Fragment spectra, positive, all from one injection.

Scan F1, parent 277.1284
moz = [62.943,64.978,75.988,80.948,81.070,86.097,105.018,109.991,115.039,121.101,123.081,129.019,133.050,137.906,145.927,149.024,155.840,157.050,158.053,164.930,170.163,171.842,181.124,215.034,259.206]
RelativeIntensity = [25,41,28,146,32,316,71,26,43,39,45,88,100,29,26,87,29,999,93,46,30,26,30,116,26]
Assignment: Fragments with one fitting formula: 157.050 C7H9O4+, 133.050 C5H9O4+, 129.019 C5H5O4+, 105.018 C3H5O4+, 86.097 C5H12N+. Possible markers: 86.097 (leucine or isoleucine immonium). RT 3.7 min.

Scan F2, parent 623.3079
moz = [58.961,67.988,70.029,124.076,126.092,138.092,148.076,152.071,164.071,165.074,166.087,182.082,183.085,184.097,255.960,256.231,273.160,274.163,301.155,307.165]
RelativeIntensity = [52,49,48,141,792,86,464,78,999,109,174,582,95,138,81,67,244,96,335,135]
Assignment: Tentative composition C33H43N4O8+. Another ion of the same compound would help confirm this. Estimated probability 0.63. RT 3.6 min.
Fragment ions: 307.165 C16H23N2O4+; 301.155 C17H21N2O3+; 273.160 C16H21N2O2+; 184.097 C9H14NO3+; 182.082 C9H12NO3+; 166.087 C9H12NO2+; 164.071 C9H10NO2+; 152.071 C8H10NO2+; 148.076 C9H10NO+; 138.092 C8H12NO+; 126.092 C7H12NO+; 124.076 C7H10NO+; 70.029 C3H4NO+

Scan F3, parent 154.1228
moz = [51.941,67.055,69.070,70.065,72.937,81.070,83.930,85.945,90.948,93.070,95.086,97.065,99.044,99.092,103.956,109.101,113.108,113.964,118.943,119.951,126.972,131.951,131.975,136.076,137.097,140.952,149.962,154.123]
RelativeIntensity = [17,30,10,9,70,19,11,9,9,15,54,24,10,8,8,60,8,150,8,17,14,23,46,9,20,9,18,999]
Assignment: Tentative composition C9H16NO+. RT 3.7 min.

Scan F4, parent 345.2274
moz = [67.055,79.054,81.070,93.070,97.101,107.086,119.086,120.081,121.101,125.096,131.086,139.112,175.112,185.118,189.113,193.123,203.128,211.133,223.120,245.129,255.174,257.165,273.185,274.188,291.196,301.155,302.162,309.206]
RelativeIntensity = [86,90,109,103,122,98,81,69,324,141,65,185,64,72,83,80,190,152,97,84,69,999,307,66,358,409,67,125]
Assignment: Likely formula C18H32O6 ([M+H]+, ion C18H33O6+). This scan alone may not settle the call. Estimated probability 0.91. RT 3.6 min.
Fragment ions: 309.206 C18H29O4+ (2 H2O lost); 291.196 C18H27O3+ (3 H2O lost); 273.185 C18H25O2+ (H8O4 lost); 255.174 C18H23O+ (H10O5 lost); 211.133 C12H19O3+ (C6H14O3 lost); 203.128 C10H19O4+ (C8H14O2 lost); 189.113 C9H17O4+ (C9H16O2 lost); 185.118 C10H17O3+ (C8H16O3 lost); 175.112 C12H15O+ (C6H18O5 lost); 139.112 C9H15O+; 131.086 C10H11+; 125.096 C8H13O+; 121.101 C9H13+; 119.086 C9H11+; 107.086 C8H11+; 97.101 C7H13+; 93.070 C7H9+; 81.070 C6H9+; 79.054 C6H7+; 67.055 C5H7+
Possible structures for C18H32O6 [M+H]+ (probability): delta14-9-PhytoF, CCC(O)C=CC(O)C1CC(O)C(CCCCCCCC(=O)O)O1 (0.12); FA 18:2+4O, CCC(O)C1CC(O)C(C=CC(O)CCCCCCCC(=O)O)O1 (0.07); delta10-13-PhytoF, CCC1OC(C(O)C=CC(O)CCCCCCCC(=O)O)CC1O (0.05); delta14-10-PhytoF, CCC(O)C=CC1OC(C(O)CCCCCCCC(=O)O)CC1O (0.03); none of these (0.73)

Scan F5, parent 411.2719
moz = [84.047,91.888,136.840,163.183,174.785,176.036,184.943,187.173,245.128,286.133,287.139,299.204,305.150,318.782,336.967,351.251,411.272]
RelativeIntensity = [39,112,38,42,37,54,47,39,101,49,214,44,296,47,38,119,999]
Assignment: Composition C21H40NaO6+; not identified further. This scan alone may not settle the call. RT 3.6 min.

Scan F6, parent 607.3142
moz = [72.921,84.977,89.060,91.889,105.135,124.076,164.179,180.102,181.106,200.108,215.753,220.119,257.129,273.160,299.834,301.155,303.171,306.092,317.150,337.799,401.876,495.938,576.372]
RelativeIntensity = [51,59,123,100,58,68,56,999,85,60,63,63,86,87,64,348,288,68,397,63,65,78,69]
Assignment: Likely formula C33H42N4O7 ([M+H]+, ion C33H43N4O7+). This scan alone may not settle the call. Estimated probability 0.78. RT 3.6 min.
Fragment ions: 317.150 C17H21N2O4+; 306.092 C22H12NO+; 303.171 C17H23N2O3+; 301.155 C17H21N2O3+; 273.160 C16H21N2O2+; 257.129 C15H17N2O2+; 220.119 C9H18NO5+; 200.108 C13H14NO+; 180.102 C10H14NO2+; 124.076 C7H10NO+

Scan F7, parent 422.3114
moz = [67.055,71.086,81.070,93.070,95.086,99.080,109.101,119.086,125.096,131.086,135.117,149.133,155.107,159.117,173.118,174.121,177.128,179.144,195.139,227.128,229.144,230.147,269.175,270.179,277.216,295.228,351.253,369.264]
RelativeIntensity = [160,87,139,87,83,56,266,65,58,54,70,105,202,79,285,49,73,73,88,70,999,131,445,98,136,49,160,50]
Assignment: Likely the lipid MG 18:1;O3 (C21H40O7, [M+NH4]+). Estimated probability 0.72. RT 3.7 min.
Fragment ions: 369.264 C21H37O5+ (2 H2O + NH3 lost); 351.253 C21H35O4+ (H9NO3 lost); 295.228 C18H31O3+ (C3H13NO4 lost); 277.216 C18H29O2+ (C3H15NO5 lost); 229.144 C12H21O4+ (C9H23NO3 lost); 227.128 C12H19O4+ (C9H25NO3 lost); 195.139 C12H19O2+; 179.144 C12H19O+; 177.128 C12H17O+; 173.118 C9H17O3+; 159.117 C12H15+; 155.107 C9H15O2+; 149.133 C11H17+; 135.117 C10H15+; 131.086 C10H11+; 125.096 C8H13O+; 119.086 C9H11+; 109.101 C8H13+; 99.080 C6H11O+; 95.086 C7H11+; 93.070 C7H9+; 81.070 C6H9+; 71.086 C5H11+; 67.055 C5H7+

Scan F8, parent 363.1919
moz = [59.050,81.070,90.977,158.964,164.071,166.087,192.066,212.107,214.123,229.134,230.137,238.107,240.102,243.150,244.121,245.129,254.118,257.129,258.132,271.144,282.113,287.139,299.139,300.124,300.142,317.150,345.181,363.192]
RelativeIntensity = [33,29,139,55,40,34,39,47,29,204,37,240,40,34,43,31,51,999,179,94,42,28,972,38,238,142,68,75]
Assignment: Likely formula C19H26N2O5 ([M+H]+, ion C19H27N2O5+). This scan alone may not settle the call. Estimated probability 0.79. RT 3.6 min.
Fragment ions: 363.192 C19H27N2O5+ (precursor); 345.181 C19H25N2O4+ (H2O lost); 317.150 C17H21N2O4+ (C2H6O lost); 299.139 C17H19N2O3+ (C2H8O2 lost); 282.113 C17H16NO3+ (C2H11NO2 lost); 271.144 C16H19N2O2+ (C3H8O3 lost); 257.129 C15H17N2O2+ (C4H10O3 lost); 254.118 C16H16NO2+ (C3H11NO3 lost); 238.107 C12H16NO4+ (C7H11NO lost); 229.134 C14H17N2O+ (C5H10O4 lost); 212.107 C14H14NO+ (C5H13NO4 lost); 164.071 C9H10NO2+ (C10H17NO3 lost)

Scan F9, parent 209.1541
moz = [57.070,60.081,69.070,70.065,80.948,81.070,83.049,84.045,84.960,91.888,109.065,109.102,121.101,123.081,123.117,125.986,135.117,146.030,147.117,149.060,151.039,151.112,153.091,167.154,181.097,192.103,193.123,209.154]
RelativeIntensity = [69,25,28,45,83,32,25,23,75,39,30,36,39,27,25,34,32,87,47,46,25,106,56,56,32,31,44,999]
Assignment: Precursor loses C4H8 to 153.091. Fragments with one fitting formula: 167.154 C10H19N2+, 151.112 C10H15O+, 147.117 C11H15+, 135.117 C10H15+, 123.117 C9H15+, 123.081 C8H11O+, 121.101 C9H13+, 109.102 C8H13+, 109.065 C7H9O+, 83.049 C5H7O+, 81.070 C6H9+, 69.070 C5H9+, 60.081 C3H10N+, 57.070 C4H9+. RT 3.7 min.

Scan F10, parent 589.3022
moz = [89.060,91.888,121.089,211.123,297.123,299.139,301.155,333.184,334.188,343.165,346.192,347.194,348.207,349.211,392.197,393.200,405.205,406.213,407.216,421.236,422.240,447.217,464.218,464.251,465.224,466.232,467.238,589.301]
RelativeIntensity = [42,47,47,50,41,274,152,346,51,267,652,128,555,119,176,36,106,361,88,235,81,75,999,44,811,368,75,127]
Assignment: Likely formula C33H40N4O6 ([M+H]+, ion C33H41N4O6+). Estimated probability 0.75. RT 3.7 min.
Fragment ions: 589.301 C33H41N4O6+ (precursor); 464.218 C26H30N3O5+ (C7H11NO lost); 447.217 C28H31O5+ (C5H10N4O lost); 421.236 C25H31N3O3+•; 406.213 C24H28N3O3+ (C9H13NO3 lost); 405.205 C24H27N3O3+•; 392.197 C23H26N3O3+ (C10H15NO3 lost); 348.207 C22H26N3O+; 346.192 C22H24N3O+; 343.165 C19H23N2O4+; 333.184 C21H23N3O+•; 301.155 C17H21N2O3+; 299.139 C17H19N2O3+; 211.123 C14H15N2+
Possible structures for C33H40N4O6 [M+H]+ (probability): CC=C1C(=CC2=NC(=Cc3[nH]c(CC4NC(=O)C(CC)=C4C)c(C)c3CCC(=O)O)C(CCC(=O)O)=C2C)NC(=O)C1C (in silico) (0.10); none of these (0.90)

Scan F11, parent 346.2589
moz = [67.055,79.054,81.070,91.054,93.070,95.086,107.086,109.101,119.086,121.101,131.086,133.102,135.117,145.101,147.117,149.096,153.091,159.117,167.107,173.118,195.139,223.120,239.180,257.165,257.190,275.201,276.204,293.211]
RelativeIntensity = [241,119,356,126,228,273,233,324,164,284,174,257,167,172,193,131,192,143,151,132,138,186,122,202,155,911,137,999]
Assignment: A weak lead: FA 18:2;O3, C18H32O5, [M+NH4]+. Estimated probability 0.69. RT 3.7 min.
Fragment ions: 293.211 C18H29O3+ (2 H2O + NH3 lost); 275.201 C18H27O2+ (H9NO3 lost); 257.190 C18H25O+ (H11NO4 lost); 173.118 C9H17O3+ (C9H19NO2 lost); 167.107 C10H15O2+ (C8H21NO3 lost); 159.117 C12H15+ (C6H21NO5 lost); 153.091 C9H13O2+ (C9H23NO3 lost); 149.096 C10H13O+ (C8H23NO4 lost); 147.117 C11H15+ (C7H21NO5 lost); 145.101 C11H13+; 135.117 C10H15+; 133.102 C10H13+; 131.086 C10H11+; 121.101 C9H13+; 119.086 C9H11+; 109.101 C8H13+; 107.086 C8H11+; 95.086 C7H11+; 93.070 C7H9+; 91.054 C7H7+; 81.070 C6H9+; 79.054 C6H7+; 67.055 C5H7+

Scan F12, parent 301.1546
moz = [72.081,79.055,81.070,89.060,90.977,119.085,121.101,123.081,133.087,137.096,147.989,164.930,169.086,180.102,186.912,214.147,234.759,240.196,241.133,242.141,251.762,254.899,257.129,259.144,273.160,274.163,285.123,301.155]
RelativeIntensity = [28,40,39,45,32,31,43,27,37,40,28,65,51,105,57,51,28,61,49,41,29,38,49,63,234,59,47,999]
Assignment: Tentative composition C17H21N2O3+. Estimated probability 0.80. RT 3.6 min.
Fragment ions: 301.155 C17H21N2O3+ (precursor); 285.123 C16H17N2O3+ (CH4 lost); 273.160 C16H21N2O2+ (CO lost); 259.144 C15H19N2O2+ (C2H2O lost); 257.129 C15H17N2O2+ (C2H4O lost); 241.133 C15H17N2O+ (C2H4O2 lost); 214.147 C14H18N2+•; 180.102 C10H14NO2+ (C7H7NO lost); 169.086 C9H13O3+ (C8H8N2 lost); 137.096 C9H13O+ (C8H8N2O2 lost); 123.081 C8H11O+ (C9H10N2O2 lost); 121.101 C9H13+ (C8H8N2O3 lost); 119.085 C9H11+ (C8H10N2O3 lost); 81.070 C6H9+; 79.055 C6H7+; 72.081 C4H10N+

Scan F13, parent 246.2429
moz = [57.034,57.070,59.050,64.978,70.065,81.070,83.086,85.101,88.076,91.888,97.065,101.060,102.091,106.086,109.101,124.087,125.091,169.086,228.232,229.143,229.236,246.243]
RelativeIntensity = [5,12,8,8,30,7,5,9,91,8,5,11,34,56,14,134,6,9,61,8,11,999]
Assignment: Composition C14H32NO2+; not identified further. Class: Fatty Acyls. Estimated probability 1.00. RT 3.7 min.
Fragment ions: 246.243 C14H32NO2+ (precursor); 228.232 C14H30NO+ (H2O lost); 109.101 C8H13+ (C6H19NO2 lost); 101.060 C5H9O2+ (C9H23N lost); 85.101 C6H13+ (C8H19NO2 lost); 81.070 C6H9+ (C8H23NO2 lost); 59.050 C3H7O+ (C11H25NO lost); 57.070 C4H9+ (C10H23NO2 lost)

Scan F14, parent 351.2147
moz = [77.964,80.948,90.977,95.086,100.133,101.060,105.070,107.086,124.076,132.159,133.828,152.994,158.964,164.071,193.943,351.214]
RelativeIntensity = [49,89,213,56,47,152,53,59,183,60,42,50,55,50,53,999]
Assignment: Composition C18H32NaO5+; not identified further. This scan alone may not settle the call. RT 3.7 min.

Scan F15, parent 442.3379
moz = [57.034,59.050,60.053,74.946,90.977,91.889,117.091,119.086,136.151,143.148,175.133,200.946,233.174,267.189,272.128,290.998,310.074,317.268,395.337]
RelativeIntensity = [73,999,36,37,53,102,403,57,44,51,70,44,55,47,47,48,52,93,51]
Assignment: Fragments with one fitting formula: 119.086 C9H11+, 117.091 C6H13O2+, 59.050 C3H7O+, 57.034 C3H5O+. RT 3.7 min.

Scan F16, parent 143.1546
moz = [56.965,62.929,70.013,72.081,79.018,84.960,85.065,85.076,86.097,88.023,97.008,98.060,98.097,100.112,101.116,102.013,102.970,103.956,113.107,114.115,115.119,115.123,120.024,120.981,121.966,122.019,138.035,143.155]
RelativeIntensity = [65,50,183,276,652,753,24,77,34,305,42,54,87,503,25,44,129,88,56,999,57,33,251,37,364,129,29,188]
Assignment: Likely formula C8H18N2 ([M+H]+, ion C8H19N2+). Much of the strong signal is not assigned to this ion. RT 3.7 min.

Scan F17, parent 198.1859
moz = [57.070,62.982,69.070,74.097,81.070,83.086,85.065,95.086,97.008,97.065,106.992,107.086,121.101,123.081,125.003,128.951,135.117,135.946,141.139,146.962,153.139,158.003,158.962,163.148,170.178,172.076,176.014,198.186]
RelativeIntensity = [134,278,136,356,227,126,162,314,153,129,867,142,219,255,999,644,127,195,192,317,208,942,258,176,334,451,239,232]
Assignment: Composition C12H24NO+; not identified further. This scan alone may not settle the call. Much of the strong signal is not assigned to this ion. RT 3.6 min.

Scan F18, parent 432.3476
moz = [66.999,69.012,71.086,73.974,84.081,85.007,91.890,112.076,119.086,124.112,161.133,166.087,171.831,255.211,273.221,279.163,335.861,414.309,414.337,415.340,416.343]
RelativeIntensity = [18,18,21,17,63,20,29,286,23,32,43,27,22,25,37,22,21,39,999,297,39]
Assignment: [M+H]+ of C27H45NO3; a weak lead is CC1CNC2C(C)C3C(CC4C5CCC6CC(O)CCC6(C)C5CCC43C)OC2(O)C1 or something close to it. Estimated probability 0.51. RT 3.6 min.
Fragment ions: 414.337 C27H44NO2+ (H2O lost); 161.133 C12H17+; 112.076 C6H10NO+; 84.081 C5H10N+
Possible structures for C27H45NO3 [M+H]+ (probability): CC1CNC2C(C)C3C(CC4C5CCC6CC(O)CCC6(C)C5CCC43C)OC2(O)C1 (0.35); CC1CNC2(CC1O)OC1CC3C4CCC5CC(O)CCC5(C)C4CCC3(C)C1C2C (0.06); Peimine, CC1CCC2N(C1)CC1C3CC4C(CC(O)C5CC(O)CCC54C)C3CCC1C2(C)O (0.03); none of these (0.56)

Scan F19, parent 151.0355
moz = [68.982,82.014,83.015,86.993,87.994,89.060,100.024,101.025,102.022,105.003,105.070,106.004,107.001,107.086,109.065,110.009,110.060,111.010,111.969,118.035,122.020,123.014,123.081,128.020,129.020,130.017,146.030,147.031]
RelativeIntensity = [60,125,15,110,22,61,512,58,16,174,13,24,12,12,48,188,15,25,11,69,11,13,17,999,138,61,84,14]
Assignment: Reads as magnesium adduct ion (MgC5H7N2O2+). Estimated probability 0.79. RT 3.7 min.

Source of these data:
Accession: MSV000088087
